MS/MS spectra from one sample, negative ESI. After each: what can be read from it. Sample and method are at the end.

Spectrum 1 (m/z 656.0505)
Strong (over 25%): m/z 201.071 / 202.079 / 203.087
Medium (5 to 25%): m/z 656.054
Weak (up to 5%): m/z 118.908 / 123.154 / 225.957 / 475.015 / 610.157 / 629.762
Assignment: No annotation. The spectrum may be mixed. Retention time: 198 s. Collision energy 40.

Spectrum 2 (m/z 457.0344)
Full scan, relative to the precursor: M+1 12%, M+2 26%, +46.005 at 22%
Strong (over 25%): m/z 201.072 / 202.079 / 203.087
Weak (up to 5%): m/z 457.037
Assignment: Likely copper adduct ion: CuC16H23O9Cl-. Retention time: 198 s. Collision energy 40.

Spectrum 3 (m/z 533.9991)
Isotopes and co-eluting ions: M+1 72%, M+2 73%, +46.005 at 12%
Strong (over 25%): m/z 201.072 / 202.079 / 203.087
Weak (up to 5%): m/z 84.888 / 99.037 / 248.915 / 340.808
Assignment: Unknown. Retention time: 199 s. Collision energy 40.

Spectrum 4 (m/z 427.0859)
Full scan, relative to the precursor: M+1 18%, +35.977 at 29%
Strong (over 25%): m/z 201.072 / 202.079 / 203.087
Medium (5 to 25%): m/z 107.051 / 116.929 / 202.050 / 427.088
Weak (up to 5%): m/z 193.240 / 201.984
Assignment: Likely copper adduct ion: CuC10H26N3O11-. Retention time: 199 s. Collision energy 40.

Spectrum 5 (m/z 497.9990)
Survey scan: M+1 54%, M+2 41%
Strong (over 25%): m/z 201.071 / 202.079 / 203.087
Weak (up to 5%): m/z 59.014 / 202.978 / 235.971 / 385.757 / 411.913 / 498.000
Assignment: Unassigned. Retention time: 199 s. Collision energy 40.

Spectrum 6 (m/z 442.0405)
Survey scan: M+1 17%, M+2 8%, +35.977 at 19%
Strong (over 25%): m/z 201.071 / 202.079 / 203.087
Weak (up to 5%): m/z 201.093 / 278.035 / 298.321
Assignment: Tentative formulas, best first: C20H17BrN3O4- (score 0.40, explains 90%). Retention time: 200 s. Collision energy 40.

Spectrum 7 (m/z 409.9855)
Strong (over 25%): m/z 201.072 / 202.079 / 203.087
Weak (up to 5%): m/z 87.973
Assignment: Tentative formulas, best first: C20H13BrNO2S- (score 0.22, explains 65%). Retention time: 207 s. Collision energy 40.

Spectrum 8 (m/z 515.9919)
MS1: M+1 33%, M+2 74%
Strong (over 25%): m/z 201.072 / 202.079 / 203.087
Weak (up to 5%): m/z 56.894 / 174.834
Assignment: Likely copper adduct ion: CuC15H16N3O12Na-. Retention time: 212 s. Collision energy 40.

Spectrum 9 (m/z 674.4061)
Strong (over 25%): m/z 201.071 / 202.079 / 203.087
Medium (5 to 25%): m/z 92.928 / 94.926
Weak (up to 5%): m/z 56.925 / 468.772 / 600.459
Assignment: Tentative formulas, best first: C41H56NO7- (score 0.71, explains 69%). If right, neutral C41H57NO7, [M-H]-. Retention time: 213 s. Collision energy 40.

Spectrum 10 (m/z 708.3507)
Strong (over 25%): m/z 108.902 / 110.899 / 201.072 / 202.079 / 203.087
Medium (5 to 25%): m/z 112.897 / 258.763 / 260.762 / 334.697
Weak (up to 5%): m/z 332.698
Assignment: Tentative formulas, best first: C36H55NO11P- (score 0.16, explains 49%). Retention time: 214 s. Collision energy 40.

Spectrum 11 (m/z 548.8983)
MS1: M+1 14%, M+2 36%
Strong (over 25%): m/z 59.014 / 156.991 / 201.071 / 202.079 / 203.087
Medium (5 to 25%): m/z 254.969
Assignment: Likely salt cluster ion: C6H8O14F6P2Na3-. Retention time: 216 s. Collision energy 40.

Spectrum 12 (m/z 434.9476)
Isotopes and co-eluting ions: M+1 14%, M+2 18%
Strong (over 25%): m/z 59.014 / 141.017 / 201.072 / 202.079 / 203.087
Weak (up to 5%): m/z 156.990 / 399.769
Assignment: Likely salt cluster ion: C8H15O12PNaK2-. Retention time: 218 s. Collision energy 40.

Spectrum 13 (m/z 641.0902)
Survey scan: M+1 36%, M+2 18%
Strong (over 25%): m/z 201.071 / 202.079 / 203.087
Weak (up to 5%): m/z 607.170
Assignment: Tentative formulas, best first: C26H26O17P- (score 0.40, explains 84%). Retention time: 229 s. Collision energy 40.

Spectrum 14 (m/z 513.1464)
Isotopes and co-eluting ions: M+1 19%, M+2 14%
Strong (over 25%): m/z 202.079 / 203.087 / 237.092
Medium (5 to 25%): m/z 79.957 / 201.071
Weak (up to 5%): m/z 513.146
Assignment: Tentative formulas, best first: C22H30N2O8PS- (score 0.43, explains 100%). Retention time: 232 s. Collision energy 40.

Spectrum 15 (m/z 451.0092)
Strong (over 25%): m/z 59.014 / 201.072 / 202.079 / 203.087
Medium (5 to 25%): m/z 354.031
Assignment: Likely copper adduct ion: CuC13H21O11Cl-. Retention time: 232 s. Collision energy 40.

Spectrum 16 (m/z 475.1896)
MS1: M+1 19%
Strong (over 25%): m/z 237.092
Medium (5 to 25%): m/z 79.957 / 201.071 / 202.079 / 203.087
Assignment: Ion formula probably C16H35N4O8S2-. Another ion of the same compound would help confirm this. Retention time: 234 s. Collision energy 40.

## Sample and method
MS platform: Thermo Orbitrap Exploris 120
Preparation in this study: Cells extracted with cold 80% methanol, sonicated, dried under nitrogen and reconstituted. HILIC ( Atlantis Premier BEH Z-HILIC) on Orbitrap Exploris 120, negative ESI, m/z 70-1050, MS2 HCD.
Run type: pooled QC
Sample: chromatography: HILIC; Atlantis Premier BEH Z-HILIC Column (2.1 × 100 mm, 1.7 μm); material: Colon
Dataset: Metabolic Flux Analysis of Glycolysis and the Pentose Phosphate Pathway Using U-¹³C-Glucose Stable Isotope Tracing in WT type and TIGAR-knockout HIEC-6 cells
